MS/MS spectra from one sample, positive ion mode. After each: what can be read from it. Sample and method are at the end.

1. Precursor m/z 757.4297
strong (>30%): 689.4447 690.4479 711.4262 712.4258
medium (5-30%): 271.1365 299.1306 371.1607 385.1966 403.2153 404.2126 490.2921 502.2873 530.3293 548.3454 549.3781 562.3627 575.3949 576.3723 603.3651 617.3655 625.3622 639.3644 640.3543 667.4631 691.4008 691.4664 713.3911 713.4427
Neutral losses: CO2 to 713.4427, CH2O2 to 711.4262. No formula scored well. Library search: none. Observed at 470 s.

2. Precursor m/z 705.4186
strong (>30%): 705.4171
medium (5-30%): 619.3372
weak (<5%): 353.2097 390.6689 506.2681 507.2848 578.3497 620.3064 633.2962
Tentatively Sporidesmolide V, CCC(C)C1N=C(O)C(C(C)C)OC(=O)C(CC(C)C)N(C)C(=O)C(C(C)C)N=C(O)C(CC(C)C)OC(=O)C(CC(C)C)N=C1O or a related isomer (C35H62N4O8, [M+K]+). Another ion of the same compound would help confirm this. Observed at 470 s.
Peak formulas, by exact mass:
619.3372 = C31H52KN2O8+ loss of C4H10N2
705.4171 = precursor

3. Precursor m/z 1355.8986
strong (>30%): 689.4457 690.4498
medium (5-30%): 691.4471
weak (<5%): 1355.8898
Best ion formula, uncertain: C70H124N8NaO16+. Another ion of the same compound would help confirm this. Some main peaks are unassigned, so the spectrum may be mixed. Observed at 469 s.

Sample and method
Species named by the depositors: Fungi
Mass spectrometer: maXis
Study design: A collection of fungal isolates from varied environments profiled by LC-MS on a maXis instrument for the GNPS platform.
Method: maXis
Study: Fungi Collection
